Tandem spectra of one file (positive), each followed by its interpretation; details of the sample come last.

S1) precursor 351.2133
m/z 81.0697;1.9 [C6H9+] 83.0489;2.6 [C5H7O+] 93.0697;1.4 [C7H9+] 95.0852;1.8 [C7H11+] 101.0594;1.6 [C5H9O2+] 107.0852;1.6 [C8H11+] 109.1011;1.9 [C8H13+] 119.0854;1.5 [C9H11+] 121.1009;3.8 [C9H13+] 131.0851;1.5 [C10H11+] 133.1007;1.8 [C10H13+] 139.0387;8.2 [C7H7O3+] 145.1007;1.3 [C11H13+] 147.1165;1.8 [C11H15+] 177.0883;1.3 [C9H14NaO2+] 189.1632;2.0 [C14H21+] 217.1947;1.9 [C16H25+] 241.1945;2.5 259.0596;6.1 259.2049;3.8 [C18H27O+ (loss of H5NaO4)] 260.0627;1.4 289.1422;1.5 307.1526;2.5 331.1190;2.6 333.0273;3.4 333.0751;2.0 333.2050;3.5 351.2133;100.0 [C18H32NaO5+ precursor]
What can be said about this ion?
C18H32NaO5+; most likely C18H32O5 as [M+Na]+. No structure assigned. A better scan would help confirm this. It comes off at 4.5 min.

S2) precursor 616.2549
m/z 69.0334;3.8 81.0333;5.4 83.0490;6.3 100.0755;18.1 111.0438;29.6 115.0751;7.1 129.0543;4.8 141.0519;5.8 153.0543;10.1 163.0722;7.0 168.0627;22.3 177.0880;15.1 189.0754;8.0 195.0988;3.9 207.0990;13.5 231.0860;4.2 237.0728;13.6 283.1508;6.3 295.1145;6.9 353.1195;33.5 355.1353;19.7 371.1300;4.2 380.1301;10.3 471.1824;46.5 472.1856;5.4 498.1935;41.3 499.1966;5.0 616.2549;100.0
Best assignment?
Fragments with one fitting formula: 153.0543 C8H9O3+, 129.0543 C6H9O3+, 115.0751 C6H11O2+, 111.0438 C6H7O2+, 100.0755 C5H10NO+, 83.0490 C5H7O+, 81.0333 C5H5O+, 69.0334 C4H5O+. Tentative formulas, best first: C26H43NNaO14+ (score 0.08, explains 100%). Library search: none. It comes off at 4.5 min.

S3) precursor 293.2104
m/z 67.0542;12.8 [C5H7+] 81.0697;24.1 [C6H9+] 91.0540;8.4 [C7H7+] 93.0697;16.7 [C7H9+] 95.0853;18.8 [C7H11+] 105.0696;11.1 [C8H9+] 107.0852;14.0 [C8H11+] 109.1010;14.6 [C8H13+] 119.0853;14.1 [C9H11+] 121.1008;15.4 [C9H13+] 131.0853;10.5 [C10H11+] 133.1009;16.2 [C10H13+] 137.0595;11.9 [C8H9O2+] 145.1008;12.9 [C11H13+] 147.1164;12.4 [C11H15+] 149.0959;12.5 [C10H13O+] 159.1165;9.8 [C12H15+] 161.1319;8.4 [C12H17+] 229.0856;21.2 231.1009;8.3 239.1786;11.3 [C18H23+ (loss of 3 H2O)] 249.1115;100.0 257.0802;84.4 257.1890;11.8 [C18H25O+ (loss of 2 H2O)] 258.0835;9.5 275.0909;30.2 275.1998;44.8 [C18H27O2+ (loss of H2O)] 293.2104;31.6 [C18H29O3+ precursor]
Annotation?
The ion is C18H29O3+. It comes off at 4.4 min.

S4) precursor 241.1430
m/z 69.0335;7.6 [C4H5O+] 93.0696;8.7 [C7H9+] 95.0853;44.1 [C7H11+] 99.0438;9.1 [C5H7O2+] 107.0853;18.9 [C8H11+] 121.1009;35.7 [C9H13+] 123.0801;50.6 [C8H11O+] 125.0958;29.0 [C8H13O+] 127.0388;11.7 [C6H7O3+] 135.0803;11.0 [C9H11O+] 135.1166;23.6 [C10H15+] 137.0959;6.9 [C9H13O+] 149.0957;41.4 [C10H13O+ (loss of C3H8O3)] 153.0908;7.0 [C9H13O2+ (loss of C4H8O2)] 153.1270;10.0 [C10H17O+ (loss of C3H4O3)] 154.0941;9.8 159.1164;24.4 [C12H15+ (loss of CH6O4)] 163.0735;6.6 163.1113;31.7 [C11H15O+ (loss of C2H6O3)] 167.1064;7.5 [C10H15O2+ (loss of C3H6O2)] 177.1270;32.6 [C12H17O+ (loss of CH2O2 + H2O)] 181.0854;9.8 [C10H13O3+ (loss of C3H8O)] 181.1208;9.7 198.1120;21.5 199.1155;100.0 200.1172;22.6 205.1218;26.6 [C13H17O2+ (loss of 2 H2O)] 223.1321;33.5 [C13H19O3+ (loss of H2O)]
Best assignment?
C13H21O4+; most likely C13H20O4 as [M+H]+. No structure assigned. It comes off at 4.4 min.

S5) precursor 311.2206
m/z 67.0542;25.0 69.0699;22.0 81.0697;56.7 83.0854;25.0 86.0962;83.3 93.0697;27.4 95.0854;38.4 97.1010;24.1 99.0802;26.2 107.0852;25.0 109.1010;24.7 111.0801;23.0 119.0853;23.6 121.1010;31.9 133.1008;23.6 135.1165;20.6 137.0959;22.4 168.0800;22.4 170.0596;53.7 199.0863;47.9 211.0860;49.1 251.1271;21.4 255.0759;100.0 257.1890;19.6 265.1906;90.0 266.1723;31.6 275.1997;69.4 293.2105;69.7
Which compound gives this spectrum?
Mass differences fit H2O to 293.2105, 2 H2O to 275.1997, 3 H2O to 257.1890. Fragments with one fitting formula: 137.0959 C9H13O+, 135.1165 C10H15+, 133.1008 C10H13+, 121.1010 C9H13+, 119.0853 C9H11+, 111.0801 C7H11O+, 109.1010 C8H13+, 107.0852 C8H11+, 99.0802 C6H11O+, 97.1010 C7H13+, 95.0854 C7H11+, 93.0697 C7H9+, 86.0962 C5H12N+, 83.0854 C6H11+, 81.0697 C6H9+, 69.0699 C5H9+, 67.0542 C5H7+. Commonly read as 86.0962 (leucine or isoleucine immonium), though other structures fit. No formula scored well. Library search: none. It comes off at 4.5 min.

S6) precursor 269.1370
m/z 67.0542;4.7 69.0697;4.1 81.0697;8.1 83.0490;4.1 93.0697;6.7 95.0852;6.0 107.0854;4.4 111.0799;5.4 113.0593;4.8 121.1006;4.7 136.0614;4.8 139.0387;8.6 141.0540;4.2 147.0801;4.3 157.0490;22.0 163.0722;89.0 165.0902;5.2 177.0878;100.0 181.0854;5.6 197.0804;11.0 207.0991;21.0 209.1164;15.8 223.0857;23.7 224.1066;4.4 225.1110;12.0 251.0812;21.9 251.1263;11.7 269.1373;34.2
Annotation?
The ion is C14H21O5+. A better scan would help confirm this. Some main peaks are unassigned, so the spectrum may be mixed. It comes off at 4.5 min.

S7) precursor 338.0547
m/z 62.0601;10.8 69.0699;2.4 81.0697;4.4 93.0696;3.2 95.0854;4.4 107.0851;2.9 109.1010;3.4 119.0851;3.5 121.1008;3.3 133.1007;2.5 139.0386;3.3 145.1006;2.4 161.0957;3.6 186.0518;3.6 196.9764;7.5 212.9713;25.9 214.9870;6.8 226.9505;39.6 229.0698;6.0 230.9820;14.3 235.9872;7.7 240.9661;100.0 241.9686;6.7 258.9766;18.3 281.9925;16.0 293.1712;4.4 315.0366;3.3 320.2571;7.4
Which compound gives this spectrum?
Likely inorganic or metal-containing ion. It comes off at 4.5 min.

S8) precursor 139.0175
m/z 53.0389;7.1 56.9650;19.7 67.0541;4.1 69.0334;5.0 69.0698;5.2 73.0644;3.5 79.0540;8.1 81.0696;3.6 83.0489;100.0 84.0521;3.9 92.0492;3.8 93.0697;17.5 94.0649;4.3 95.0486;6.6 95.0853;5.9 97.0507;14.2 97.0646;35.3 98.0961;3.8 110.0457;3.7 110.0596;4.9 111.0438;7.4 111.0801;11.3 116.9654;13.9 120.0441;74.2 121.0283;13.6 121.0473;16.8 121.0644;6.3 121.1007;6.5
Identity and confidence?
Likely calcium adduct ion: CaC4H7N2O+. A better scan would help confirm this. It comes off at 4.4 min.

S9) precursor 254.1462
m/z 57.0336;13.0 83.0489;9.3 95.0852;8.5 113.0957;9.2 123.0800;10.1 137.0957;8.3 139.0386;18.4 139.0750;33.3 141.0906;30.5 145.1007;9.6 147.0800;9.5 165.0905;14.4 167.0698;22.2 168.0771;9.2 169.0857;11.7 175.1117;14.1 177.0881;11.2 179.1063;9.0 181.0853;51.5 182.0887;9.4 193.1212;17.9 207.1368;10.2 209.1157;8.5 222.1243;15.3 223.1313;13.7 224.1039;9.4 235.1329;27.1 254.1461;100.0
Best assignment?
Tentative composition C14H21O4+. What was isolated is the M+1 isotope of that ion. It comes off at 4.5 min.

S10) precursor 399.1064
m/z 93.0697;1.9 95.0852;2.9 107.0850;2.2 109.1009;1.9 111.0432;1.6 121.1008;1.8 137.0595;1.7 139.0369;1.7 145.1010;1.8 147.1164;1.8 150.0911;2.4 151.0386;100.0 [C8H7O3+] 152.0421;4.4 157.1013;1.8 159.1166;2.0 177.0519;2.5 177.0887;2.3 203.0695;3.9 231.0645;26.6 [C13H11O4+] 232.0683;2.7 245.1509;6.4 249.0751;41.5 [C13H13O5+] 250.0781;3.2 253.1942;3.5 271.2044;3.6 317.2085;1.9 337.1586;22.5 351.0658;2.6
Best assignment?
Tentatively Mitorubrinol, Cc1cc(O)cc(O)c1C(=O)OC1(C)C(=O)C=C2C=C(C=CCO)OC=C2C1=O or a related isomer (C21H18O8, [M+H]+). It comes off at 4.5 min.
Structure candidates, most likely first: Mitorubrinol, Cc1cc(O)cc(O)c1C(=O)OC1(C)C(=O)C=C2C=C(C=CCO)OC=C2C1=O as [M+H]+, p=40%; Montagnuphilone A, Cc1cc(O)cc(O)c1C(=O)OC1CC2=C(COC(C=CC(=O)O)=C2)C(=O)C1(C)O as [M+H-H2O]+, p=4%; none of these, p=56%

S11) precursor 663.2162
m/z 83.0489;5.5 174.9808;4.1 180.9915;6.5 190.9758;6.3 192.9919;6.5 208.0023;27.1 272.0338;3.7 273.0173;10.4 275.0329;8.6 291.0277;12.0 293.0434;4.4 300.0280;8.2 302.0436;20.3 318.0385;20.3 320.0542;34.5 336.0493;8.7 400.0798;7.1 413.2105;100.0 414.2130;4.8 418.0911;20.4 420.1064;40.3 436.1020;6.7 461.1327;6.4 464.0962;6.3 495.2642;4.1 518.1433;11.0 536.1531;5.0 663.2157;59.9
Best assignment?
Fragments with one fitting formula: 83.0489 C5H7O+. Tentative formulas, best first: C34H35N2O12+ (score 0.15, explains 90%). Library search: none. It comes off at 4.4 min.

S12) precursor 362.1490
m/z 130.0648;100.0 [C9H8N+ indolylmethyl (quinolinium)] 131.0684;4.8 144.0804;1.6 146.0597;6.6 [C9H8NO+] 159.0913;9.7 [C10H11N2+ tryptophan immonium] 163.0722;26.7 177.0878;43.1 178.0919;13.0 179.0932;4.3 185.0705;24.8 [C11H9N2O+] 186.0736;1.6 187.0869;1.6 188.0701;50.9 [C11H10NO2+] 189.0737;2.8 205.0967;21.5 [C11H13N2O2+] 207.0984;28.8 208.1017;6.4 209.1029;4.7 225.1088;5.9 239.1244;4.7 269.1349;9.0 271.1224;2.8 283.1509;1.7 316.1433;3.0 317.0498;2.3 340.0651;2.4 344.1388;2.6 362.1476;3.6 [C21H20N3O3+ precursor]
Which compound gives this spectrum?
[M+H]+ of C21H19N3O3, probably Indole-3-acetyl-L-tryptophan, O=C(Cc1c[nH]c2ccccc12)NC(Cc1c[nH]c2ccccc12)C(=O)O. Likely class: Carboxylic acids and derivatives. It comes off at 4.5 min.
Structure candidates for C21H19N3O3 [M+H]+, most likely first: Indole-3-acetyl-L-tryptophan, O=C(Cc1c[nH]c2ccccc12)NC(Cc1c[nH]c2ccccc12)C(=O)O, p=78%; none of these, p=22%

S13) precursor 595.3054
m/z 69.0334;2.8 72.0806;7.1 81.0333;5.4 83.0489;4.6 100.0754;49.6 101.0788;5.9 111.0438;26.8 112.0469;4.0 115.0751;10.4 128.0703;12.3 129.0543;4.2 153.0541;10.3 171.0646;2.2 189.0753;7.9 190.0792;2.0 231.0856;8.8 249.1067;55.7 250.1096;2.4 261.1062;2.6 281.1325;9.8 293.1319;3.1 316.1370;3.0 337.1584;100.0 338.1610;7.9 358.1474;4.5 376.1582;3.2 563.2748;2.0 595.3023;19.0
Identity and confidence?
Fragments with one fitting formula: 153.0541 C8H9O3+, 128.0703 C6H10NO2+, 115.0751 C6H11O2+, 111.0438 C6H7O2+, 100.0754 C5H10NO+, 81.0333 C5H5O+, 72.0806 C4H10N+. Tentative formulas, best first: C26H47N2O13+ (score 0.29, explains 90%). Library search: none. It comes off at 4.5 min.

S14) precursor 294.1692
m/z 67.0542;6.1 [C5H7+] 81.0697;9.7 [C6H9+] 93.0697;6.3 [C7H9+] 95.0853;8.3 [C7H11+] 105.0696;4.5 [C8H9+] 107.0853;6.2 [C8H11+] 109.0645;5.2 [C7H9O+] 109.1009;6.8 [C8H13+] 119.0853;5.6 [C9H11+] 121.1010;5.8 [C9H13+] 133.1009;5.4 [C10H13+] 137.0593;9.3 [C8H9O2+] 139.0386;8.0 [C7H7O3+] 145.1008;5.8 [C11H13+] 147.1164;4.6 [C11H15+] 149.0957;3.9 161.0957;4.0 [C11H13O+] 205.1216;3.7 207.0647;22.1 [C11H11O4+ (loss of C5H13N)] 207.1001;4.8 [C12H15O3+ (loss of C4H9NO)] 231.1012;5.6 [C14H15O3+ (loss of C2H9NO)] 249.1114;100.0 [C14H17O4+ (loss of C2H7N)] 250.1146;6.7 257.0804;4.3 258.0838;9.6 275.1998;13.4 276.2032;5.2 277.1051;7.1
Annotation?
Tentative composition C16H24NO4+. It comes off at 4.4 min.

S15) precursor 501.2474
m/z 69.0697;2.3 70.0845;2.0 83.0489;6.7 [C5H7O+] 111.0440;1.4 121.0647;2.5 135.0800;2.1 139.0387;26.7 [C7H7O3+] 139.0748;2.0 145.1008;5.1 [C11H13+] 167.0699;1.7 173.0956;6.4 [C12H13O+] 174.1025;1.7 177.0892;1.3 177.1271;4.3 [C12H17O+] 183.0648;1.6 190.0984;3.8 191.1062;1.4 205.0855;1.9 205.1219;23.4 [C13H17O2+] 206.1248;1.7 223.1321;1.3 233.1167;31.3 [C14H17O3+] 234.1198;2.7 251.1271;100.0 [C14H19O4+] 252.1304;7.1 456.1084;1.5 458.1244;1.6 483.2704;6.9
Which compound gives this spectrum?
Tentative composition C28H37O8+. It comes off at 4.5 min.

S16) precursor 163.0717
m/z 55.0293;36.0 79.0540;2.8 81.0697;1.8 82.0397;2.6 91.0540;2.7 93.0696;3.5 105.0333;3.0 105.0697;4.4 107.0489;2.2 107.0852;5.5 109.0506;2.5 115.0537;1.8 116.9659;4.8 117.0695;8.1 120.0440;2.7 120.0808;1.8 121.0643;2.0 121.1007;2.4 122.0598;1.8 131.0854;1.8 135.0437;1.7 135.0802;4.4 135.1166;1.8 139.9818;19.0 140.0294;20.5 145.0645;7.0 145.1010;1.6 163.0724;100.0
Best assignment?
Fragments with one fitting formula: 121.0643 C8H9O+, 109.0506 C4H5N4+, 107.0852 C8H11+, 93.0696 C7H9+, 82.0397 C3H4N3+, 81.0697 C6H9+, 79.0540 C6H7+, 55.0293 C2H3N2+. No formula scored well. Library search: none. It comes off at 4.4 min.

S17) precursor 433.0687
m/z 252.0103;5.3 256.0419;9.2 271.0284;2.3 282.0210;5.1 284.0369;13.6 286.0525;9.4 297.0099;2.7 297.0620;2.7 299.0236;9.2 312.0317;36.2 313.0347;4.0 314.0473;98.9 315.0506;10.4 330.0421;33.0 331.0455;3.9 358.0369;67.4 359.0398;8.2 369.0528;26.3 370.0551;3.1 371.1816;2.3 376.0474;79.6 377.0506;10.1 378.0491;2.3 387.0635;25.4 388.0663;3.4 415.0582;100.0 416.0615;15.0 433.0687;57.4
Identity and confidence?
Likely iron adduct ion: FeC18H21N2O7+. It comes off at 4.5 min.

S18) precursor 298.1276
m/z 83.0489;1.4 111.0438;7.7 [C6H7O2+] 119.0851;1.1 135.0436;1.2 139.0386;2.8 145.0643;3.1 147.0800;5.8 [C10H11O+] 153.0906;2.0 157.1007;1.2 163.0749;1.0 173.0593;2.3 177.0903;2.2 179.1060;2.9 181.0854;34.0 [C10H13O3+] 182.0887;1.4 191.0697;3.6 192.0774;3.6 205.0854;6.8 [C12H13O3+ (loss of C2H7NO3)] 209.1167;11.5 [C12H17O3+ (loss of C2H3NO3)] 223.0958;100.0 [C12H15O4+ (loss of C2H5NO2)] 224.1019;11.7 234.1235;1.1 251.1269;3.0 253.1424;2.3 298.1275;19.9 [C14H20NO6+ precursor]
Annotation?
Tentative composition C14H20NO6+. It comes off at 4.4 min.

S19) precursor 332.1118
m/z 93.0696;7.9 [C7H9+] 95.0488;12.2 [C6H7O+] 97.0282;22.1 [C5H5O2+] 97.0646;10.3 [C6H9O+] 111.0801;9.6 [C7H11O+] 118.0647;7.7 [C8H8N+] 121.0281;9.1 [C7H5O2+] 132.0441;17.0 [C8H6NO+] 134.0597;21.4 [C8H8NO+] 139.0749;13.5 [C8H11O2+] 144.0804;8.7 [C10H10N+] 146.0595;12.9 [C9H8NO+] 148.0389;17.7 [C8H6NO2+] 153.0542;11.0 [C8H9O3+] 160.0751;14.5 [C10H10NO+] 162.0544;37.4 [C9H8NO2+] 162.0907;9.6 [C10H12NO+] 163.0721;77.0 169.0490;30.4 [C8H9O4+] 172.0751;34.4 [C11H10NO+] 177.0878;32.9 178.0493;16.5 [C9H8NO3+] 190.0857;23.9 [C11H12NO2+] 200.0701;47.6 [C12H10NO2+] 207.0983;19.6 218.0805;100.0 [C12H12NO3+] 225.1089;11.6 305.0799;9.3
What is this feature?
C17H18NO6+; most likely C17H17NO6 as [M+H]+. No structure assigned. It comes off at 4.4 min.

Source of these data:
Species: Alternaria
Instrument: Q Exactive
Run details: extract: ethyl acetate; method: C18 reverse phase, positive ESI, Q Exactive; time: 3 weeks; material: fungal culture extract
Study: Chemical and Genetic Fungal Diversity
